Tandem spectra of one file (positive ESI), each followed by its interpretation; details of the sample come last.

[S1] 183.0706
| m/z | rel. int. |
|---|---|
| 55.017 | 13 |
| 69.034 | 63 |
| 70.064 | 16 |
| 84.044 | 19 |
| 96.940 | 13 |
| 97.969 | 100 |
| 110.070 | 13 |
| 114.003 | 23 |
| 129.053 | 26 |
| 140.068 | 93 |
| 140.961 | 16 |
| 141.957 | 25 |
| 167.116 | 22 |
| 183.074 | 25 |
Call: No confident match or formula. Observed at 1.7 min.

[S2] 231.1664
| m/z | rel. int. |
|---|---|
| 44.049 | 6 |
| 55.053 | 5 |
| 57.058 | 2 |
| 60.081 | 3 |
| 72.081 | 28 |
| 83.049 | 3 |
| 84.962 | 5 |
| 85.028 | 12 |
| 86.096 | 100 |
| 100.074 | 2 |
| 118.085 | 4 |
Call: Unassigned. Observed at 1.8 min.

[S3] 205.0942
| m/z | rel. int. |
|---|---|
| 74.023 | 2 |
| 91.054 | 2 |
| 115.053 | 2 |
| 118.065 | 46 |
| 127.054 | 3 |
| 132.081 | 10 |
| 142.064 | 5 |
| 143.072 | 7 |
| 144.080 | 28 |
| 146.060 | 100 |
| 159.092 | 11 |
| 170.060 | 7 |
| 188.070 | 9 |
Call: No confident match or formula. Observed at 2.0 min.

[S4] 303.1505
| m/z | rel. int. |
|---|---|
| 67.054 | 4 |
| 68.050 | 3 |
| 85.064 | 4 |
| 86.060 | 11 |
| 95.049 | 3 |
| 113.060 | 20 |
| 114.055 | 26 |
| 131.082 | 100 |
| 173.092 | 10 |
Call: Low-mass fragments fit 86.060 C4H8NO+. Observed at 2.0 min.

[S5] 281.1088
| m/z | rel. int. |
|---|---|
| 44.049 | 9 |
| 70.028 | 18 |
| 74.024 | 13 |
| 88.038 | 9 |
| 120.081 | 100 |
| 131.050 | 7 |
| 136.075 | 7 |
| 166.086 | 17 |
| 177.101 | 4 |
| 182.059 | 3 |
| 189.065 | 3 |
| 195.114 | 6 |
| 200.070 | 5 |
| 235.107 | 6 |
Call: Low-mass fragments fit 120.081 C8H10N+, 74.024 C2H4NO2+, 70.028 C3H4NO+, 44.049 C2H6N+. Commonly read as 120.081 (phenylalanine immonium), though other structures fit. Observed at 2.1 min.

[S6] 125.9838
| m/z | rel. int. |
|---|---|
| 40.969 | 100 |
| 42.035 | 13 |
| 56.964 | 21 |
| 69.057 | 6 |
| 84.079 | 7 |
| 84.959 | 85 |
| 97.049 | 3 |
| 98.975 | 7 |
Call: Reads as inorganic or metal-containing ion. This scan alone may not settle the call. (p = 0.78). Observed at 2.1 min.

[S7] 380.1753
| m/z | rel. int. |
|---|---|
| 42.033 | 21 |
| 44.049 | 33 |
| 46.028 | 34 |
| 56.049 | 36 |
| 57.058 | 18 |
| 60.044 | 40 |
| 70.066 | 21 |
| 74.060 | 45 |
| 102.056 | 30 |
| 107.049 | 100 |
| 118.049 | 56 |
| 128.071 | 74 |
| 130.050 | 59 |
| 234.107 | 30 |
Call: Low-mass fragments fit 130.050 C5H8NO3+, 118.049 C4H8NO3+, 102.056 C4H8NO2+, 74.060 C3H8NO+, 70.066 C4H8N+, 60.044 C2H6NO+, 56.049 C3H6N+, 44.049 C2H6N+, 42.033 C2H4N+. Commonly read as 70.066 (proline immonium), though other structures fit. Observed at 2.2 min.

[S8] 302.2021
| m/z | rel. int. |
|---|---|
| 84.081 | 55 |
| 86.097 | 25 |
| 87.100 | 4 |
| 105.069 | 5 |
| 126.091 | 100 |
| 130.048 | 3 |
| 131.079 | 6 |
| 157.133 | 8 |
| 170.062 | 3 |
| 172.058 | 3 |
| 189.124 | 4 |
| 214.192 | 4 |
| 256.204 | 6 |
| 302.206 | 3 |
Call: Low-mass fragments fit 86.097 C5H12N+, 84.081 C5H10N+. Commonly read as 86.097 (leucine or isoleucine immonium), 84.081 (lysine or pipecolate immonium), though other structures fit. Observed at 2.2 min.

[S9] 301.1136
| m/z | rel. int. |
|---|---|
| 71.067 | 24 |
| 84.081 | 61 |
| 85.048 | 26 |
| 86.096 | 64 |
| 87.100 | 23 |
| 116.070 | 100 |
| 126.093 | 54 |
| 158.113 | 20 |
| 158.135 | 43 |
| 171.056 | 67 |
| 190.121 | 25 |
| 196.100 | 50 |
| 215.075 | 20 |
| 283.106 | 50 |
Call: Low-mass fragments fit 116.070 C5H10NO2+, 86.096 C5H12N+, 84.081 C5H10N+. Commonly read as 86.096 (leucine or isoleucine immonium), 84.081 (lysine or pipecolate immonium), though other structures fit. Tentative formulas, best first: C11H17N4O6+ 0.16. Observed at 2.2 min.

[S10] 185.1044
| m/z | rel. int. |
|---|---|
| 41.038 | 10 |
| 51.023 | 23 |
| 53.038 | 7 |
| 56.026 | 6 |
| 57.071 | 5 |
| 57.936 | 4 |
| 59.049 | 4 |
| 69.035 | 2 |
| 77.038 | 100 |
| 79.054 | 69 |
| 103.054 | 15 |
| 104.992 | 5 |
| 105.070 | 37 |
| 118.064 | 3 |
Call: Low-mass fragments fit 105.070 C8H9+, 103.054 C8H7+, 79.054 C6H7+, 77.038 C6H5+, 51.023 C4H3+, 41.038 C3H5+. Tentative formulas, best first: C5H18N2O3P+ 0.50. Observed at 2.2 min.

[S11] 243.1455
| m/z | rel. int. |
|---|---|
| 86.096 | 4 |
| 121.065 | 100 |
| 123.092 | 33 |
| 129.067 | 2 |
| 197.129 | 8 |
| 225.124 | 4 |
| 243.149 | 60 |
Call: Low-mass fragments fit 123.092 C7H11N2+, 121.065 C8H9O+. Observed at 2.3 min.

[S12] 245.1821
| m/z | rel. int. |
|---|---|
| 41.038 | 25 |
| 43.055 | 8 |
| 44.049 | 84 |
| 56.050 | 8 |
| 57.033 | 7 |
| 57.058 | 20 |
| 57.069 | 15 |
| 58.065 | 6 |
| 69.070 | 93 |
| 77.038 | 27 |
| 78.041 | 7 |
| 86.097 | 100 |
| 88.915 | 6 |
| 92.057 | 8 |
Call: Low-mass fragments fit 44.049 C2H6N+, 43.055 C3H7+, 41.038 C3H5+. Observed at 2.3 min.

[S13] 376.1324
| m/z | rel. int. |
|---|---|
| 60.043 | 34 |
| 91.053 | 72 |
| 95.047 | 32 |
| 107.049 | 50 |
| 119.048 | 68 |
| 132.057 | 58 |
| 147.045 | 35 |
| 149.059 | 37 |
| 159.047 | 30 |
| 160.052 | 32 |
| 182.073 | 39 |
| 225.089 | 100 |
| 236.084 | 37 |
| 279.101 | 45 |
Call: Reads as calcium adduct ion (CaC14H28N2O5S+). (p = 0.58). Observed at 2.4 min.

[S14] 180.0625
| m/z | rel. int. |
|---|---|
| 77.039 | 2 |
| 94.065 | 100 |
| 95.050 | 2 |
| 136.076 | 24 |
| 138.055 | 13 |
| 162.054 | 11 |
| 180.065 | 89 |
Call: Low-mass fragments fit 94.065 C6H8N+. Tentative formulas, best first: C7H11NNaO3+ 0.11. Observed at 2.4 min.

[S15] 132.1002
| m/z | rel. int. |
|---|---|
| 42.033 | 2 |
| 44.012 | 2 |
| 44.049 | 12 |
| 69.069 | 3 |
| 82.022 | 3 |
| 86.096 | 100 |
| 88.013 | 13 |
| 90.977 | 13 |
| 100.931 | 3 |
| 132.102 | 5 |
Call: Low-mass fragments fit 86.096 C5H12N+, 44.049 C2H6N+. Commonly read as 86.096 (leucine or isoleucine immonium), though other structures fit. Observed at 2.5 min.

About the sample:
Organism or sample type: Penicillium atrosanguineum
Mass spectrometer: 6545 Q-TOF LC/MS
Preparation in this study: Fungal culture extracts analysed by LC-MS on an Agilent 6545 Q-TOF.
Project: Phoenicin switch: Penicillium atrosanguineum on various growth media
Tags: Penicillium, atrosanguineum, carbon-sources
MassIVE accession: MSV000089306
